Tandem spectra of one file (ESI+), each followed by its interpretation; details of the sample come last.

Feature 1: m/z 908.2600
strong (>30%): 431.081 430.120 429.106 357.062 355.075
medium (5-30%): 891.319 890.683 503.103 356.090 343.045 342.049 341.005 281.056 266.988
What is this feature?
Reads as siloxane background ion. A better scan would help confirm this. Eluted at 24.1 min.

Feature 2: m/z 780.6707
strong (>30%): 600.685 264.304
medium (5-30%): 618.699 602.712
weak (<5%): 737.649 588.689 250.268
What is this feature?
Composition C47H90NO7+; not identified further. A better scan would help confirm this. Much of the strong signal is not assigned to this ion. Eluted at 24.0 min.

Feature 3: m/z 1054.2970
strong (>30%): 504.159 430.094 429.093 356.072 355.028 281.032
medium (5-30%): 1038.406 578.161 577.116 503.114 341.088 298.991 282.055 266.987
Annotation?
Reads as siloxane background ion. A better scan would help confirm this. Eluted at 25.1 min.

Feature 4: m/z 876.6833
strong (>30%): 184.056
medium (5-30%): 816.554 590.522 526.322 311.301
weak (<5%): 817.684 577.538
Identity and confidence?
Ion formula probably C52H95NO7P+. A better scan would help confirm this. Much of the strong signal is not assigned to this ion. Eluted at 23.9 min.

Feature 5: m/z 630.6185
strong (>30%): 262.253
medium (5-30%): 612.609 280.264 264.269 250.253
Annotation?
A weak lead: Cer 42:2;O2, C42H81NO3, [M+H-H2O]+. Eluted at 24.8 min.
Fragment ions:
  250.253 = C17H32N+
  262.253 = C18H32N+
  264.269 = C18H34N+
  280.264 = C18H34NO+
  612.609 = C42H78NO+ (loss of H2O)

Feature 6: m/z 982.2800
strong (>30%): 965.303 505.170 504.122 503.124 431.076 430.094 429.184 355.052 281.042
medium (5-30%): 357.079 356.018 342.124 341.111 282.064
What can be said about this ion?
Ion formula probably C43H52NO25+. A better scan would help confirm this. Eluted at 24.8 min.
Fragment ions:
  341.111 = C15H19NO8+•
  342.124 = C23H18O3+•
  355.052 = C11H15O13+
  429.184 = C31H25O2+
  430.094 = C24H16NO7+
  431.076 = C24H15O8+
  503.124 = C17H27O17+
  505.170 = C25H29O11+

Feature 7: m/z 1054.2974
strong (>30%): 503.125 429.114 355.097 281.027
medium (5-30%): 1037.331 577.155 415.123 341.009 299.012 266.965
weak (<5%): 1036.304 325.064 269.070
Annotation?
Reads as siloxane background ion. A better scan would help confirm this. Eluted at 25.3 min.

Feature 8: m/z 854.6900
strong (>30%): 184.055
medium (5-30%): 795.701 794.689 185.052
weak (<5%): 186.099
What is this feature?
Ion formula probably C50H95NO7P+. The selected precursor is its M+2 isotope peak. Eluted at 24.0 min.

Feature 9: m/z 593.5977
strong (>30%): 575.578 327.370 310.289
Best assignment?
Composition C38H77N2O2+; not identified further. A better scan would help confirm this. Eluted at 24.0 min.

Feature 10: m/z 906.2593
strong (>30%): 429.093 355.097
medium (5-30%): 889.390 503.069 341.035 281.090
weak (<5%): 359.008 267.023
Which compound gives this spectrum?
Reads as siloxane background ion. A better scan would help confirm this. Eluted at 24.1 min.

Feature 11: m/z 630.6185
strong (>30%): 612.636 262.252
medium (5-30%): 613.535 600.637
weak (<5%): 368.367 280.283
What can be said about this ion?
Ion formula probably C42H80NO2+. Much of the strong signal is not assigned to this ion. Eluted at 24.8 min.

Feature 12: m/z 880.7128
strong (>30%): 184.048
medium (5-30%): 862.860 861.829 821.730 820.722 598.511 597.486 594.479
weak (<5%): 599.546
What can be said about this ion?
Ion formula probably C52H99NO7P+. A better scan would help confirm this. Eluted at 24.9 min.

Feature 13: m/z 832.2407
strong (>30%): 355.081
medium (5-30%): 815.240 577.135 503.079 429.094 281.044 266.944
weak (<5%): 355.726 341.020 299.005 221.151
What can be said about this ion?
Reads as siloxane background ion. A better scan would help confirm this. Eluted at 23.7 min.

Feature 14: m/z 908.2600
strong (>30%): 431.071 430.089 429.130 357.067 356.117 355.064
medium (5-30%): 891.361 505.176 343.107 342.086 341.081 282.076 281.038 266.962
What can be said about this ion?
Reads as siloxane background ion. A better scan would help confirm this. Eluted at 24.3 min.

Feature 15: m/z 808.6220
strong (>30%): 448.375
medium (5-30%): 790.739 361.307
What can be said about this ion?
Composition C47H87NO7P+; not identified further. A better scan would help confirm this. Eluted at 24.1 min.

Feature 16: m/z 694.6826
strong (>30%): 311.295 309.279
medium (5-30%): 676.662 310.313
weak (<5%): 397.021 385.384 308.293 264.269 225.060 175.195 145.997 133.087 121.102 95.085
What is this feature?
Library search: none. Tentative formulas, best first: C43H88N3O3+ 0.30. Eluted at 25.0 min.

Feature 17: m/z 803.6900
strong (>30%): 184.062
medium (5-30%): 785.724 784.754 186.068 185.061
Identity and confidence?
Ion formula probably C46H94N2O6P+. The selected precursor is its M+2 isotope peak. Eluted at 23.9 min.

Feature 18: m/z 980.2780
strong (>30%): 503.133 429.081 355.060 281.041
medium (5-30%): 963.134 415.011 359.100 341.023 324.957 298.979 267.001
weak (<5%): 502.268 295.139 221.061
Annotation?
Reads as siloxane background ion. A better scan would help confirm this. Eluted at 24.8 min.

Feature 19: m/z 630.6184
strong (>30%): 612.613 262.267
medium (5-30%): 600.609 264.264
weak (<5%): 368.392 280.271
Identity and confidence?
Ion formula probably C42H80NO2+. A better scan would help confirm this. Eluted at 24.6 min.

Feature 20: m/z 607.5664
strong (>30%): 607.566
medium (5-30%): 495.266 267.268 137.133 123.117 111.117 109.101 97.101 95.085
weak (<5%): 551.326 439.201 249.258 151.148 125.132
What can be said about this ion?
Composition C39H75O4+; not identified further. Class: Glycerolipids. Eluted at 25.2 min.
Fragment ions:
  95.085 = C7H11+
  97.101 = C7H13+
  109.101 = C8H13+
  111.117 = C8H15+
  123.117 = C9H15+
  125.132 = C9H17+
  137.133 = C10H17+
  151.148 = C11H19+
  249.258 = C18H33+
  267.268 = C18H35O+
  607.566 = precursor

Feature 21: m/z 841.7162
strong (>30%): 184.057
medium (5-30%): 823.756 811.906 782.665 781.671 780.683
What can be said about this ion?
Ion formula probably C49H98N2O6P+. A better scan would help confirm this. Much of the strong signal is not assigned to this ion. Eluted at 24.2 min.

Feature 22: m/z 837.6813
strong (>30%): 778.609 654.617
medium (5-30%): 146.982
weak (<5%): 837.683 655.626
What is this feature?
Probably SM 42:1;O2, C47H95N2O6P, as [M+Na]+. Eluted at 24.2 min.
Fragment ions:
  146.982 = C2H5NaO4P+
  778.609 = C44H86NNaO6P+ (loss of C3H9N)
  837.683 = precursor

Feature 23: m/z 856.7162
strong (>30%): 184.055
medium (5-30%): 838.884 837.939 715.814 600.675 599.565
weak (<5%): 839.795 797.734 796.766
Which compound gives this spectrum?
Ion formula probably C50H99NO7P+. A better scan would help confirm this. Eluted at 25.1 min.

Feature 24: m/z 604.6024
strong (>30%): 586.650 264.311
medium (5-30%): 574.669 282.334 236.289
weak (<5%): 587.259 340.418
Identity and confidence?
Reads as inorganic or metal-containing ion. Eluted at 24.5 min.

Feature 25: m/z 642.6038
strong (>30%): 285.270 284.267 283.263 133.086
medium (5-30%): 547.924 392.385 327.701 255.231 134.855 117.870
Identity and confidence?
Composition C39H80NO5+; not identified further. Eluted at 25.1 min.

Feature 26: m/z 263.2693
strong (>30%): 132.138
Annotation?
Ion formula probably C14H35N2O2+. Eluted at 25.0 min.
Fragment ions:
  132.138 = C7H18NO+ (loss of C7H17NO)

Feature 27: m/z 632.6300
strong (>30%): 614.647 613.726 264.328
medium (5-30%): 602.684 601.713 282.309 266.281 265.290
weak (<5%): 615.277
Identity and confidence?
Reads as inorganic or metal-containing ion. Eluted at 24.5 min.

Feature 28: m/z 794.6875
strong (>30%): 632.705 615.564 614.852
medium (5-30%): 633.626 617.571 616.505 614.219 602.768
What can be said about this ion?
Composition C48H92NO7+; not identified further. A better scan would help confirm this. Much of the strong signal is not assigned to this ion. Eluted at 24.4 min.

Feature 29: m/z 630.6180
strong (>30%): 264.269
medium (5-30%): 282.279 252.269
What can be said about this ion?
A weak lead: Cer 42:2;O2, C42H81NO3, [M+H-H2O]+. Eluted at 24.5 min.
Fragment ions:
  252.269 = C17H34N+
  264.269 = C18H34N+
  282.279 = C18H36NO+

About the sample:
Mass spectrometer: LTQ Velos ETD
Preparation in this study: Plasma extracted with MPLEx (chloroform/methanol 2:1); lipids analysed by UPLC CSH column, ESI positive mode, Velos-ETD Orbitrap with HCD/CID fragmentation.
Run type: pooled QC
Method: LC-MS/MS lipidomics, positive mode
Project: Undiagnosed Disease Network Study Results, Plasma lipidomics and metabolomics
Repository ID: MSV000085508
